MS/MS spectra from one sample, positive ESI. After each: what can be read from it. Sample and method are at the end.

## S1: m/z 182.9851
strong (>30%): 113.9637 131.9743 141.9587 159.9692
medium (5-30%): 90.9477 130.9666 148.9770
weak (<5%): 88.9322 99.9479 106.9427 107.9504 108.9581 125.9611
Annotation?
Likely inorganic or metal-containing ion. Observed at 67 s.

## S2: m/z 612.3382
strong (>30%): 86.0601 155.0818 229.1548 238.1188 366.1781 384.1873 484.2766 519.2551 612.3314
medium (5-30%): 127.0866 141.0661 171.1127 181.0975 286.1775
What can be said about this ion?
Fragments with one fitting formula: 155.0818 C7H11N2O2+, 141.0661 C6H9N2O2+, 127.0866 C6H11N2O+, 86.0601 C4H8NO+. Observed at 123 s.

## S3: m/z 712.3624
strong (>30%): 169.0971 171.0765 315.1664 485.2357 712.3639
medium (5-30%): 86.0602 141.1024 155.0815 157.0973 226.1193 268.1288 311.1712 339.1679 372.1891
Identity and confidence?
Fragments with one fitting formula: 171.0765 C7H11N2O3+, 169.0971 C8H13N2O2+, 157.0973 C7H13N2O2+, 155.0815 C7H11N2O2+, 141.1024 C7H13N2O+, 86.0602 C4H8NO+. Observed at 76 s.

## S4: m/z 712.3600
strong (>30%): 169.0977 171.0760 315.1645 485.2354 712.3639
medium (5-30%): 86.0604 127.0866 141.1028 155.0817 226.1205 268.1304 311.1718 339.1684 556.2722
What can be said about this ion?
Fragments with one fitting formula: 171.0760 C7H11N2O3+, 169.0977 C8H13N2O2+, 155.0817 C7H11N2O2+, 141.1028 C7H13N2O+, 127.0866 C6H11N2O+, 86.0604 C4H8NO+. Observed at 70 s.

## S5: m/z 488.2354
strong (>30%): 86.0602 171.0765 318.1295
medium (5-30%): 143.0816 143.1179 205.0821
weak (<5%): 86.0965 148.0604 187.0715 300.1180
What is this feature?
Tentatively CC(C)CC(NC(=O)CN)C(=O)N1CC(O)CC1C(=O)NCC(=O)NC(CCC(=O)O)C(=O)O or a related isomer (C20H33N5O9, [M+H]+). Class: Carboxylic acids and derivatives. Observed at 82 s.
Peak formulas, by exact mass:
86.0602 C4H8NO+
86.0965 C5H12N+
143.0816 C6H11N2O2+
143.1179 C7H15N2O+
148.0604 C5H10NO4+
171.0765 C7H11N2O3+
205.0821 C7H13N2O5+
318.1295 C12H20N3O7+
Ranked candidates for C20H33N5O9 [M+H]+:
CC(C)CC(NC(=O)CN)C(=O)N1CC(O)CC1C(=O)NCC(=O)NC(CCC(=O)O)C(=O)O (0.41)
CCC(C)C(NC(=O)CN)C(=O)N1CC(O)CC1C(=O)NCC(=O)NC(CCC(=O)O)C(=O)O (in silico) (0.04)
not listed (0.55)

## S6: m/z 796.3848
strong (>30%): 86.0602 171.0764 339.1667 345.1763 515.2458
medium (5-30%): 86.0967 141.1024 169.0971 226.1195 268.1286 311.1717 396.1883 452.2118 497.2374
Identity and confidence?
Best ion formula, uncertain: C34H54N9O13+. Observed at 126 s.
Peak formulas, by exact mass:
86.0602 C4H8NO+
86.0967 C5H12N+
141.1024 C7H13N2O+
169.0971 C8H13N2O2+
171.0764 C7H11N2O3+
226.1195 C10H16N3O3+
268.1286 C12H18N3O4+

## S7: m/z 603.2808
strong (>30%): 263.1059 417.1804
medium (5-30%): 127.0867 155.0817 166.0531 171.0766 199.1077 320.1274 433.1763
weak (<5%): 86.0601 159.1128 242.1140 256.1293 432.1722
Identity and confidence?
Ion C25H43N6O9S+, likely [M+H]+ of C25H42N6O9S; structure open. Class: Polypeptides. Observed at 67 s.
Peak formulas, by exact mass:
86.0601 C4H8NO+
127.0867 C6H11N2O+
155.0817 C7H11N2O2+
159.1128 C7H15N2O2+
166.0531 C5H12NO3S+
171.0766 C7H11N2O3+
199.1077 C9H15N2O3+
242.1140 C10H16N3O4+
417.1804 C17H29N4O6S+
432.1722 C16H26N5O9+
433.1763 C17H29N4O7S+

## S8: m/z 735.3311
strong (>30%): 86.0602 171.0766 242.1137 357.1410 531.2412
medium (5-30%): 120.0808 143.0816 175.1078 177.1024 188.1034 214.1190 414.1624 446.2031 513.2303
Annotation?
Ion C32H47N8O12+, likely [M+H]+ of C32H46N8O12; structure open. Observed at 134 s.
Peak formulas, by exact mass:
86.0602 C4H8NO+
120.0808 C8H10N+
143.0816 C6H11N2O2+
171.0766 C7H11N2O3+
175.1078 C7H15N2O3+
177.1024 C10H13N2O+
188.1034 C7H14N3O3+
214.1190 C9H16N3O3+
242.1137 C10H16N3O4+
513.2303 C21H33N6O9+
531.2412 C21H35N6O10+
Ranked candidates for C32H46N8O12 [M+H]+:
CC(NC(=O)CNC(=O)C1CC(O)CN1C(=O)C(Cc1ccccc1)NC(=O)CN)C(=O)NC(CC(=O)O)C(=O)NCC(=O)NC(C(=O)O)C(C)C (in silico) (0.14)
not listed (0.86)

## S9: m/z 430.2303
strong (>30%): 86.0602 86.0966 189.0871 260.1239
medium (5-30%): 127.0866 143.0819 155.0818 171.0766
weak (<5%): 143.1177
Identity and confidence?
Ion C18H32N5O7+, likely [M+H]+ of C18H31N5O7; structure open. Observed at 67 s.
Peak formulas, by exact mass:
86.0602 C4H8NO+
86.0966 C5H12N+
127.0866 C6H11N2O+
143.0819 C6H11N2O2+
155.0818 C7H11N2O2+
171.0766 C7H11N2O3+
189.0871 C7H13N2O4+
260.1239 C10H18N3O5+
Ranked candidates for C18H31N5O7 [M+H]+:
CC(C)CC(NC(=O)C1CCCN1C(=O)CN)C(=O)NCC(=O)NC(CO)C(=O)O (0.07)
CCC(C)C(NC(=O)C1CCCN1C(=O)CN)C(=O)NCC(=O)NC(CO)C(=O)O (0.04)
not listed (0.89)

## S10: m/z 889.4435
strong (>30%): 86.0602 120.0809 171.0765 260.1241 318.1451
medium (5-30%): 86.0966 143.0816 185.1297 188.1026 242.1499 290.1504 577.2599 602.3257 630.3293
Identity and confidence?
Best ion formula, uncertain: C40H61N10O13+. Observed at 132 s.
Peak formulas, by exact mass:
86.0602 C4H8NO+
86.0966 C5H12N+
120.0809 C8H10N+
143.0816 C6H11N2O2+
171.0765 C7H11N2O3+
188.1026 C7H14N3O3+
242.1499 C11H20N3O3+
260.1241 C10H18N3O5+
290.1504 C15H20N3O3+

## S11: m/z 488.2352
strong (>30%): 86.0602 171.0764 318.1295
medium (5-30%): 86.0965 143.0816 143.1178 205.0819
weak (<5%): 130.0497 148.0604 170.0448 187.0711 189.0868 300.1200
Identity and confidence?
Tentatively CC(C)CC(NC(=O)CN)C(=O)N1CC(O)CC1C(=O)NCC(=O)NC(CCC(=O)O)C(=O)O or a related isomer (C20H33N5O9, [M+H]+). Class: Carboxylic acids and derivatives. Observed at 65 s.
Peak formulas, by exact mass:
86.0602 C4H8NO+
86.0965 C5H12N+
143.0816 C6H11N2O2+
143.1178 C7H15N2O+
148.0604 C5H10NO4+
171.0764 C7H11N2O3+
205.0819 C7H13N2O5+
318.1295 C12H20N3O7+
Ranked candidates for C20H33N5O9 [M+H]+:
CC(C)CC(NC(=O)CN)C(=O)N1CC(O)CC1C(=O)NCC(=O)NC(CCC(=O)O)C(=O)O (0.41)
CCC(C)C(NC(=O)CN)C(=O)N1CC(O)CC1C(=O)NCC(=O)NC(CCC(=O)O)C(=O)O (in silico) (0.04)
not listed (0.55)

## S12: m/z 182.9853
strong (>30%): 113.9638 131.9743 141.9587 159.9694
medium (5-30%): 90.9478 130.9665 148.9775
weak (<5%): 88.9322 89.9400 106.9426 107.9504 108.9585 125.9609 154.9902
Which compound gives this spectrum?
Likely inorganic or metal-containing ion. Observed at 152 s.

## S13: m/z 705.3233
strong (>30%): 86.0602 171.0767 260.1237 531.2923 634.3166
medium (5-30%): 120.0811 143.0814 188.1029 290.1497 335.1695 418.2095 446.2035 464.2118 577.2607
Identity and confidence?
Ion C31H45N8O11+, likely [M+H]+ of C31H44N8O11; structure open. This scan alone may not settle the call. Observed at 121 s.
Peak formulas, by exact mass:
86.0602 C4H8NO+
120.0811 C8H10N+
143.0814 C6H11N2O2+
171.0767 C7H11N2O3+
188.1029 C7H14N3O3+
260.1237 C10H18N3O5+
290.1497 C15H20N3O3+
335.1695 C15H27O8+
418.2095 C20H28N5O5+
577.2607 C26H37N6O9+

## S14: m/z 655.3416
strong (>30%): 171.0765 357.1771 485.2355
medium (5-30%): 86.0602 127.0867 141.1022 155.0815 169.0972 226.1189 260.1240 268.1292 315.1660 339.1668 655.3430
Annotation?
Ion C28H47N8O10+, likely [M+H]+ of C28H46N8O10; structure open. Observed at 107 s.
Peak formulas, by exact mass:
86.0602 C4H8NO+
127.0867 C6H11N2O+
141.1022 C7H13N2O+
155.0815 C7H11N2O2+
169.0972 C8H13N2O2+
171.0765 C7H11N2O3+
226.1189 C10H16N3O3+
260.1240 C10H18N3O5+
268.1292 C12H18N3O4+
485.2355 C20H33N6O8+
655.3430 C28H47N8O10+ precursor

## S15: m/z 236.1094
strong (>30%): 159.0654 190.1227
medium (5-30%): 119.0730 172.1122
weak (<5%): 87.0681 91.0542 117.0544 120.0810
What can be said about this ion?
Fragments with one fitting formula: 172.1122 C12H14N+. Observed at 72 s.

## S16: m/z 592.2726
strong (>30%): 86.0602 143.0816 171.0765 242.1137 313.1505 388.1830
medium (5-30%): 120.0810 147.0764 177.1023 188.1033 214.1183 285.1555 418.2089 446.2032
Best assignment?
Ion C26H38N7O9+, likely [M+H]+ of C26H37N7O9; structure open. Observed at 105 s.
Peak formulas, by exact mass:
86.0602 C4H8NO+
120.0810 C8H10N+
143.0816 C6H11N2O2+
147.0764 C5H11N2O3+
171.0765 C7H11N2O3+
177.1023 C10H13N2O+
188.1033 C7H14N3O3+
214.1183 C9H16N3O3+
242.1137 C10H16N3O4+
388.1830 C15H26N5O7+
446.2032 C21H28N5O6+
Ranked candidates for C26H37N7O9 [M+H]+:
CC(NC(=O)CNC(=O)C1CC(O)CN1C(=O)C(Cc1ccccc1)NC(=O)CN)C(=O)NC(C)C(=O)NCC(=O)O (in silico) (0.15)
not listed (0.85)

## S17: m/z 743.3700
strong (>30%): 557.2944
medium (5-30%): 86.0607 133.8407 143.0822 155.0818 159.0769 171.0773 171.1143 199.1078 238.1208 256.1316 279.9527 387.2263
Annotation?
Fragments with one fitting formula: 159.0769 C6H11N2O3+, 155.0818 C7H11N2O2+, 86.0607 C4H8NO+. Observed at 119 s.

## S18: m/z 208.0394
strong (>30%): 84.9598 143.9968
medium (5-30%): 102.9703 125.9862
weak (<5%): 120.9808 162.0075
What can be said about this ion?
Probably not a sample metabolite as such: calcium adduct ion, CaC7H10N3O2+. Observed at 155 s.

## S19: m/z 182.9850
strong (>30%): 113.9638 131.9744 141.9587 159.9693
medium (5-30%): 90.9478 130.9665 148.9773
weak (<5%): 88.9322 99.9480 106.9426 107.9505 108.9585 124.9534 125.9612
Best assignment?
Likely inorganic or metal-containing ion. Observed at 73 s.

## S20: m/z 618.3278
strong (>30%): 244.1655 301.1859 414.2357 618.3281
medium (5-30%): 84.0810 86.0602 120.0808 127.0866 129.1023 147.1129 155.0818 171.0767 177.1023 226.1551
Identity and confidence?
[M+H]+ of C29H43N7O8; probably NCCCCC(NC(=O)C1CCCN1C(=O)CNC(=O)C1CC(O)CN1C(=O)C(Cc1ccccc1)NC(=O)CN)C(=O)O or a near isomer. Class: Carboxylic acids and derivatives. Observed at 77 s.
Peak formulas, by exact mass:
84.0810 C5H10N+
86.0602 C4H8NO+
120.0808 C8H10N+
127.0866 C6H11N2O+
129.1023 C6H13N2O+
147.1129 C6H15N2O2+
155.0818 C7H11N2O2+
171.0767 C7H11N2O3+
177.1023 C10H13N2O+
226.1551 C11H20N3O2+
244.1655 C11H22N3O3+
414.2357 C18H32N5O6+
618.3281 C29H44N7O8+ precursor
Ranked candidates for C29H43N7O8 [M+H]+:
NCCCCC(NC(=O)C1CCCN1C(=O)CNC(=O)C1CC(O)CN1C(=O)C(Cc1ccccc1)NC(=O)CN)C(=O)O (0.75)
not listed (0.25)

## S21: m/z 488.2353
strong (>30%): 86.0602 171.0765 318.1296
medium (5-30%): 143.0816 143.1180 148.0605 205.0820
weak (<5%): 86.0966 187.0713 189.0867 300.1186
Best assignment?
Tentatively CC(C)CC(NC(=O)CN)C(=O)N1CC(O)CC1C(=O)NCC(=O)NC(CCC(=O)O)C(=O)O or a related isomer (C20H33N5O9, [M+H]+). Class: Carboxylic acids and derivatives. Observed at 76 s.
Peak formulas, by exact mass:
86.0602 C4H8NO+
86.0966 C5H12N+
143.0816 C6H11N2O2+
143.1180 C7H15N2O+
148.0605 C5H10NO4+
171.0765 C7H11N2O3+
205.0820 C7H13N2O5+
318.1296 C12H20N3O7+
Ranked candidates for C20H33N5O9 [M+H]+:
CC(C)CC(NC(=O)CN)C(=O)N1CC(O)CC1C(=O)NCC(=O)NC(CCC(=O)O)C(=O)O (0.41)
CCC(C)C(NC(=O)CN)C(=O)N1CC(O)CC1C(=O)NCC(=O)NC(CCC(=O)O)C(=O)O (in silico) (0.04)
not listed (0.55)

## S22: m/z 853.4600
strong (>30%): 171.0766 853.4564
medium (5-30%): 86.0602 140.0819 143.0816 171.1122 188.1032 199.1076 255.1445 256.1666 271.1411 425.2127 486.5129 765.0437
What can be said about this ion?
Fragments with one fitting formula: 171.0766 C7H11N2O3+, 143.0816 C6H11N2O2+, 140.0819 C6H10N3O+, 86.0602 C4H8NO+. Observed at 100 s.

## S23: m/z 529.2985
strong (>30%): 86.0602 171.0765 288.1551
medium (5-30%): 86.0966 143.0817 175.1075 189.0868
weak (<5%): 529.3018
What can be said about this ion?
Best ion formula, uncertain: C23H41N6O8+. Observed at 130 s.
Peak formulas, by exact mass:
86.0602 C4H8NO+
86.0966 C5H12N+
143.0817 C6H11N2O2+
171.0765 C7H11N2O3+
175.1075 C7H15N2O3+
189.0868 C7H13N2O4+
288.1551 C12H22N3O5+
529.3018 C23H41N6O8+ precursor

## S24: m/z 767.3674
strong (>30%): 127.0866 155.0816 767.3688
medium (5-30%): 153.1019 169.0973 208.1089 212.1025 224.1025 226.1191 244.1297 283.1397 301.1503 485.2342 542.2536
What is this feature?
Best ion formula, uncertain: C32H51N10O12+. This scan alone may not settle the call. Observed at 69 s.
Peak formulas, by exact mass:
127.0866 C6H11N2O+
153.1019 C8H13N2O+
155.0816 C7H11N2O2+
169.0973 C8H13N2O2+
208.1089 C10H14N3O2+
212.1025 C9H14N3O3+
224.1025 C10H14N3O3+
226.1191 C10H16N3O3+
767.3688 C32H51N10O12+ precursor

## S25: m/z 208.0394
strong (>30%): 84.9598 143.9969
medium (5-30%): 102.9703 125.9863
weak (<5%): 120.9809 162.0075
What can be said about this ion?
Probably not a sample metabolite as such: calcium adduct ion, CaC7H10N3O2+. Observed at 160 s.

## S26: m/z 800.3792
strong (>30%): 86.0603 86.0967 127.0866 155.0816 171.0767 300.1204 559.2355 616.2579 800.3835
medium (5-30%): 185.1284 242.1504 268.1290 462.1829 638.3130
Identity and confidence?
Ion C33H54N9O14+, likely [M+H]+ of C33H53N9O14; structure open. Class: Polypeptides. Observed at 84 s.
Peak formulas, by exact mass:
86.0603 C4H8NO+
86.0967 C5H12N+
127.0866 C6H11N2O+
155.0816 C7H11N2O2+
171.0767 C7H11N2O3+
185.1284 C9H17N2O2+
242.1504 C11H20N3O3+
268.1290 C12H18N3O4+
559.2355 C22H35N6O11+
800.3835 C33H54N9O14+ precursor

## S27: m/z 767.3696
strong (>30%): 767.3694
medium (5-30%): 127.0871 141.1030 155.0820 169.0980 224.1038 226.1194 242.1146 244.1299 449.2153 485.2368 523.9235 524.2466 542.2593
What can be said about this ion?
Best ion formula, uncertain: C32H51N10O12+. Observed at 72 s.
Peak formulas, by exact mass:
127.0871 C6H11N2O+
141.1030 C7H13N2O+
155.0820 C7H11N2O2+
169.0980 C8H13N2O2+
224.1038 C10H14N3O3+
226.1194 C10H16N3O3+
767.3694 C32H51N10O12+ precursor
Ranked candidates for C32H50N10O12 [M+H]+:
CC(NC(=O)C1CCCN1C(=O)CN)C(=O)NCC(=O)N1CCCC1C(=O)NC(CO)C(=O)NCC(=O)N1CCCC1C(=O)NC(C)C(=O)NCC(=O)O (in silico) (0.12)
not listed (0.88)

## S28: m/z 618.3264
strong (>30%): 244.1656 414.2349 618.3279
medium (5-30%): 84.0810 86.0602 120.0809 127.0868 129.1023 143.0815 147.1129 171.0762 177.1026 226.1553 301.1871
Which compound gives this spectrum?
[M+H]+ of C29H43N7O8; probably NCCCCC(NC(=O)C1CCCN1C(=O)CNC(=O)C1CC(O)CN1C(=O)C(Cc1ccccc1)NC(=O)CN)C(=O)O or a near isomer. Class: Carboxylic acids and derivatives. Observed at 83 s.
Peak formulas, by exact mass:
84.0810 C5H10N+
86.0602 C4H8NO+
120.0809 C8H10N+
127.0868 C6H11N2O+
129.1023 C6H13N2O+
143.0815 C6H11N2O2+
147.1129 C6H15N2O2+
171.0762 C7H11N2O3+
177.1026 C10H13N2O+
226.1553 C11H20N3O2+
244.1656 C11H22N3O3+
301.1871 C13H25N4O4+
414.2349 C18H32N5O6+
618.3279 C29H44N7O8+ precursor
Ranked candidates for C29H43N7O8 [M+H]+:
NCCCCC(NC(=O)C1CCCN1C(=O)CNC(=O)C1CC(O)CN1C(=O)C(Cc1ccccc1)NC(=O)CN)C(=O)O (0.75)
not listed (0.25)

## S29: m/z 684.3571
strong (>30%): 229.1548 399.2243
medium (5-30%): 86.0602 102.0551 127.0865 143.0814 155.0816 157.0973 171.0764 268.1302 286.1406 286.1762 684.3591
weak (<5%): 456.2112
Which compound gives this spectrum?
Ranked ion formulas (unconfirmed): C30H50N7O11+, score 0.13. Fragments with one fitting formula: 171.0764 C7H11N2O3+, 157.0973 C7H13N2O2+, 155.0816 C7H11N2O2+, 143.0814 C6H11N2O2+, 127.0865 C6H11N2O+, 102.0551 C4H8NO2+, 86.0602 C4H8NO+. Observed at 125 s.

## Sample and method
Organisms in the study include: Pseudomonas, Bacillus
Instrument: Q Exactive
Preparation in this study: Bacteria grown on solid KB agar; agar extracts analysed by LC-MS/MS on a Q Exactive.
Run details: time: 24 h
Data set: Pseud Bac interaction
